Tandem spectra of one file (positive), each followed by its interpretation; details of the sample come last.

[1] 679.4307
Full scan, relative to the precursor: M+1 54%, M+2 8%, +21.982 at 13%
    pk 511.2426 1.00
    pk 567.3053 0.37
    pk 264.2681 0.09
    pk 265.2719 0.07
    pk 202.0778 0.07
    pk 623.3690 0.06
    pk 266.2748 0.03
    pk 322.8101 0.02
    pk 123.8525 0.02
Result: Ranked ion formulas (unconfirmed): C40H59N2O7+ 0.09. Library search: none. RT = 561 s Collision energy 23.

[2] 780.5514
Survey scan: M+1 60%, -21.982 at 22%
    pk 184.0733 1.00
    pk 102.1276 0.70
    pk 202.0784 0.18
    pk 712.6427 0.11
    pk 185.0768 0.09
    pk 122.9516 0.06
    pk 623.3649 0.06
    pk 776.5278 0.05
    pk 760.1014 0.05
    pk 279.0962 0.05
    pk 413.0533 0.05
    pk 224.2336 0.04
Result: Ion formula probably C42H80NNaO8P+. Another ion of the same compound would help confirm this. (p = 0.87). RT = 561 s Collision energy 23.
Peaks: 279.0962: C9H21NaO6P+ | 102.1276: C6H16N+

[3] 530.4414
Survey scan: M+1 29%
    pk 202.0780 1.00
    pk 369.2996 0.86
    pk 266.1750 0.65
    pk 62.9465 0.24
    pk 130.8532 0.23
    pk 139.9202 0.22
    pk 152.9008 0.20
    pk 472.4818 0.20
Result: Ion formula probably C30H60NO6+. RT = 562 s Collision energy 23.

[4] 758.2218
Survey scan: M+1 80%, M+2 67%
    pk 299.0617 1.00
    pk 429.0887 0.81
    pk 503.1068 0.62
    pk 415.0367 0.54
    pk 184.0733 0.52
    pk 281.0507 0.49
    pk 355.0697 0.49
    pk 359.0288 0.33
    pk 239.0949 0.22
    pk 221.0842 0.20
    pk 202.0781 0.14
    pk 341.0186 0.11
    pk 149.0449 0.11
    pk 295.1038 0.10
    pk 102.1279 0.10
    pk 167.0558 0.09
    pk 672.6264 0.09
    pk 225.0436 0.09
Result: Formula: undetermined. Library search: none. RT = 562 s Collision energy 23.

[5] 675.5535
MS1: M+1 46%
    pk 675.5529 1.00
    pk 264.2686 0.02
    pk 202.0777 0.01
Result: The ion is C40H76NaO6+. Another ion of the same compound would help confirm this. RT = 562 s Collision energy 23.

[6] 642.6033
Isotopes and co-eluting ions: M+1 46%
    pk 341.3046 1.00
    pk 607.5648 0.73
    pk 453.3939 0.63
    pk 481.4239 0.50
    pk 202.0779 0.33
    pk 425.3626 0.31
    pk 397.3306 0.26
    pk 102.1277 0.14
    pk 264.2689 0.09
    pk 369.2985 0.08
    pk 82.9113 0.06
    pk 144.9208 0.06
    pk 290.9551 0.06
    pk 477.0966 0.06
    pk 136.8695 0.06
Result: The ion is C39H80NO5+. RT = 563 s Collision energy 23.

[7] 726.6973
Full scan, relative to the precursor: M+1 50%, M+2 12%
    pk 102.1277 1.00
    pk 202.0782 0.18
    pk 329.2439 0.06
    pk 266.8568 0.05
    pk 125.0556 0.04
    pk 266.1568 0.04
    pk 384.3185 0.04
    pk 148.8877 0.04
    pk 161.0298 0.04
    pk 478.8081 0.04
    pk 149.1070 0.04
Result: Ion formula probably C45H92NO5+. This scan alone may not settle the call. (p = 0.89). RT = 563 s Collision energy 23.

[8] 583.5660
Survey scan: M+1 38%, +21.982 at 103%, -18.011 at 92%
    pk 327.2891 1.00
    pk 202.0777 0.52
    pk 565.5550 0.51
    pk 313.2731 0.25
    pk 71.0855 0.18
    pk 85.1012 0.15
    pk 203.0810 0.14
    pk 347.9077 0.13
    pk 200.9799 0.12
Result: Ion formula probably C37H75O4+. Likely class: Glycerolipids. (p = 0.88). RT = 563 s Collision energy 23.
Peaks: 565.5550: C37H73O3+ loss of H2O | 327.2891: C20H39O3+ | 313.2731: C19H37O3+ | 85.1012: C6H13+ | 71.0855: C5H11+

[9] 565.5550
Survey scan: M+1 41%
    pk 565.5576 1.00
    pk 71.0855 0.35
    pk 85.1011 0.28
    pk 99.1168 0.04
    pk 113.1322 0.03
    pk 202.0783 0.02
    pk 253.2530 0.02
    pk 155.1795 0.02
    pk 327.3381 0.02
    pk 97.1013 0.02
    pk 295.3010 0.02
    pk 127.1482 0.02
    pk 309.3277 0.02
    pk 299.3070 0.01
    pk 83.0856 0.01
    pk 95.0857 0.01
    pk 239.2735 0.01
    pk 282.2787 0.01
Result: Ion formula probably C37H73O3+. Another ion of the same compound would help confirm this. (p = 0.72). RT = 563 s Collision energy 23.
Peaks: 565.5576: C37H73O3+ precursor | 253.2530: C17H33O+ | 155.1795: C11H23+ | 127.1482: C9H19+ | 113.1322: C8H17+ | 99.1168: C7H15+ | 97.1013: C7H13+ | 85.1011: C6H13+ | 83.0856: C6H11+ | 71.0855: C5H11+

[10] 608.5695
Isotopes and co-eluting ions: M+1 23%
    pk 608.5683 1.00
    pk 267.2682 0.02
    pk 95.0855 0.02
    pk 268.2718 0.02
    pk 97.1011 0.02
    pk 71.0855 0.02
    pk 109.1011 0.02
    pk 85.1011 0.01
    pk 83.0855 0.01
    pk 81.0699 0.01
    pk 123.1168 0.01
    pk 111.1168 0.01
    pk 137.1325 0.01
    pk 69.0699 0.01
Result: Ion formula probably C39H75O4+. RT = 564 s Collision energy 23.

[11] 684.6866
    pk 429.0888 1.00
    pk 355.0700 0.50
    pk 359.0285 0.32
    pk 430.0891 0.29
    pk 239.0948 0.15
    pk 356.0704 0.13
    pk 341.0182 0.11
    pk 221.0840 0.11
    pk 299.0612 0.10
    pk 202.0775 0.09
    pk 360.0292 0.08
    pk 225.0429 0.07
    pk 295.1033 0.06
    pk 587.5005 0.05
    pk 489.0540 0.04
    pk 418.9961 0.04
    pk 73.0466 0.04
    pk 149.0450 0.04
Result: Reads as siloxane background ion. (p = 0.95) The spectrum may be mixed. RT = 564 s Collision energy 23.

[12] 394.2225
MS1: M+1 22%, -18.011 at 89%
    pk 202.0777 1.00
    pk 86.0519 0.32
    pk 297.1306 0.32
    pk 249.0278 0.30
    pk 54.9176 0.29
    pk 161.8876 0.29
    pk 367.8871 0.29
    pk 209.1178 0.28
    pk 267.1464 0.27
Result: Ion formula probably C21H32NO6+. Another ion of the same compound would help confirm this. RT = 564 s Collision energy 23.

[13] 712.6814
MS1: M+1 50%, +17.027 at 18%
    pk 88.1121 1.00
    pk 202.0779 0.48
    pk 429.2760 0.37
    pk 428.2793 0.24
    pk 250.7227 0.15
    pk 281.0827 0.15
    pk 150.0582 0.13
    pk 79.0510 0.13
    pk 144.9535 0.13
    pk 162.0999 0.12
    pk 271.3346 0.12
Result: Ion formula probably C44H90NO5+. RT = 564 s Collision energy 23.

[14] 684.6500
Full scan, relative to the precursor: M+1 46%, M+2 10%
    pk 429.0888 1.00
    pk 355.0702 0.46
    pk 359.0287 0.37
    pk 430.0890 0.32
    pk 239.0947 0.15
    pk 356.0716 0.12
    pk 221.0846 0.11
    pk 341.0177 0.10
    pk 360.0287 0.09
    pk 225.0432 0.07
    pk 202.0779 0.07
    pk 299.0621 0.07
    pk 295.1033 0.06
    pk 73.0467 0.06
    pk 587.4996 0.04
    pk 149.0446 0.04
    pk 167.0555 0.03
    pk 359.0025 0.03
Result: Ion formula probably C42H86NO5+. The call may need more than this one scan. Much of the strong signal is not assigned to this ion. RT = 565 s Collision energy 23.

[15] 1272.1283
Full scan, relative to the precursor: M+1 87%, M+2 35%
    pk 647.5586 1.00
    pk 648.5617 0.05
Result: Ion formula probably C78H152NaO10+. Much of the strong signal is not assigned to this ion. RT = 565 s Collision energy 23.

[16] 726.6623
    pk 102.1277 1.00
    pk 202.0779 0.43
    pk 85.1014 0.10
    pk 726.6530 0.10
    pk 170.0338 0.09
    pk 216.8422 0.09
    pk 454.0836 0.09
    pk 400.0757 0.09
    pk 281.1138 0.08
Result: Ion formula probably C44H88NO6+. (p = 0.68). RT = 565 s Collision energy 23.
Peaks: 726.6530: C44H88NO6+ precursor | 85.1014: C6H13+

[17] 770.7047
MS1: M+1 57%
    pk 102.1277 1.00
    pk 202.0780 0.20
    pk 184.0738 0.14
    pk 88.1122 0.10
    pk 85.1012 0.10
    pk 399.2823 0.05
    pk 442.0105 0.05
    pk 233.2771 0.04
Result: Formula: undetermined. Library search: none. RT = 565 s Collision energy 23.

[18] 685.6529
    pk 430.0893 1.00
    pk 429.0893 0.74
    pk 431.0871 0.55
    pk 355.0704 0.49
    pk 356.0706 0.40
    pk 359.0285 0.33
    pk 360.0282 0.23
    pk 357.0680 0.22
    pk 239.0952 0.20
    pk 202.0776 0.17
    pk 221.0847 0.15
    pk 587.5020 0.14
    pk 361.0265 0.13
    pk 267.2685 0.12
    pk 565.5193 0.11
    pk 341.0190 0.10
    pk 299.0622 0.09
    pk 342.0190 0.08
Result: Reads as siloxane background ion. (p = 0.95) The spectrum may be mixed. RT = 565 s Collision energy 23.

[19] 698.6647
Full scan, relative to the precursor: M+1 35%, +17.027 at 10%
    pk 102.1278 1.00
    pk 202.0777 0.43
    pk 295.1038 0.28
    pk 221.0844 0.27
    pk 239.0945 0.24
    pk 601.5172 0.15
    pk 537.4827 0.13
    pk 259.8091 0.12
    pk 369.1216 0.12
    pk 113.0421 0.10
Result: The ion is C43H88NO5+. RT = 565 s Collision energy 23.

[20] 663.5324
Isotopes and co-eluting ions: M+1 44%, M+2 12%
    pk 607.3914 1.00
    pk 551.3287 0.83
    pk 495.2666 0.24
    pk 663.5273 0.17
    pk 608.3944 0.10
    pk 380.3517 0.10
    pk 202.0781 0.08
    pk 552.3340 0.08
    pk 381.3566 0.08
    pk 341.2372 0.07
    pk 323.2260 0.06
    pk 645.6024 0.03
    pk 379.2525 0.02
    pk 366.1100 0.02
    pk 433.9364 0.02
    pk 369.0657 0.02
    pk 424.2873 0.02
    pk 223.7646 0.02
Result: Ion formula probably C39H76KO5+. Another ion of the same compound would help confirm this. Much of the strong signal is not assigned to this ion. RT = 565 s Collision energy 23.

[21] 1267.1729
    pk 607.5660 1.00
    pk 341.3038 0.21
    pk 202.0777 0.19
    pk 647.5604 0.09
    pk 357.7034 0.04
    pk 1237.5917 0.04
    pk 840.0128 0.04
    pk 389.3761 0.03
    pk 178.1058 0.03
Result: The ion is C78H156NO10+. Another ion of the same compound would help confirm this. Much of the strong signal is not assigned to this ion. RT = 566 s Collision energy 23.

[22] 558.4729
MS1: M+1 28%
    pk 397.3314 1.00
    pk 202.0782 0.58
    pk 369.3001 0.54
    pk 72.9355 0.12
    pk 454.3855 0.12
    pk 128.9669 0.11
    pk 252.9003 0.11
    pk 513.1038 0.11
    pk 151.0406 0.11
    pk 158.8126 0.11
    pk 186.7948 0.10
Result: Ion C32H64NO6+, likely [M+NH4]+ of C32H60O6; structure open. Likely class: Glycerolipids. This scan alone may not settle the call. (p = 0.93). RT = 566 s Collision energy 23.
Possible structures for C32H60O6 [M+NH4]+ (probability): 8% 2,2-bis(octanoyloxymethyl)butyl decanoate, CCCCCCCCCC(=O)OCC(CC)(COC(=O)CCCCCCC)COC(=O)CCCCCCC | 92% other
Peaks: 397.3314: C24H45O4+ loss of C8H19NO2 | 369.3001: C22H41O4+ loss of C10H23NO2

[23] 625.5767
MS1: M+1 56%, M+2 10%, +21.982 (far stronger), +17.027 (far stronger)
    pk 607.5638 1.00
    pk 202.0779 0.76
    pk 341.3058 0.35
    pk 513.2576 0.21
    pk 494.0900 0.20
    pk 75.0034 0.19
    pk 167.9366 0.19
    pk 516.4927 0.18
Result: The ion is C39H77O5+. RT = 566 s Collision energy 23.

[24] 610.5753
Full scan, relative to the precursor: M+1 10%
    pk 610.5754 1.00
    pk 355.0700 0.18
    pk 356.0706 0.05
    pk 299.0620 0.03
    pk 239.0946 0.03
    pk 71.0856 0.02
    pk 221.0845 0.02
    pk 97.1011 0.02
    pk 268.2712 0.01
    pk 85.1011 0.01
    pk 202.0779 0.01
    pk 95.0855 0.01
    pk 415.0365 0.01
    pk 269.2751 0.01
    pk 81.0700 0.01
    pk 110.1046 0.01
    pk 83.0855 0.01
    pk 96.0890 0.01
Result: Reads as siloxane background ion. (p = 0.95). RT = 566 s Collision energy 23.

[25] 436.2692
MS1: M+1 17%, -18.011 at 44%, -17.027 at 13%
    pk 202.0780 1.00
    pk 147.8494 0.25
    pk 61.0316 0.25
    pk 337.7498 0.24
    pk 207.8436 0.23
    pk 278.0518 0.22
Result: Ion formula probably C24H38NO6+. This scan alone may not settle the call. Much of the strong signal is not assigned to this ion. RT = 567 s Collision energy 23.

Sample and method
Species: Homo sapiens
MS platform: Thermo Orbitrap Exploris 240
Preparation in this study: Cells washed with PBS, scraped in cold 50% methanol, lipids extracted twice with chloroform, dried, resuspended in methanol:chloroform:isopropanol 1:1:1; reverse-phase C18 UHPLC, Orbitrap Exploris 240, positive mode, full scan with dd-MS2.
Treatment: HCMV infection (TB40/E-GFP)
Strain: HFF-hTERT fibroblasts
Material: cultured fibroblast cells
Time: 24 hours post infection
Run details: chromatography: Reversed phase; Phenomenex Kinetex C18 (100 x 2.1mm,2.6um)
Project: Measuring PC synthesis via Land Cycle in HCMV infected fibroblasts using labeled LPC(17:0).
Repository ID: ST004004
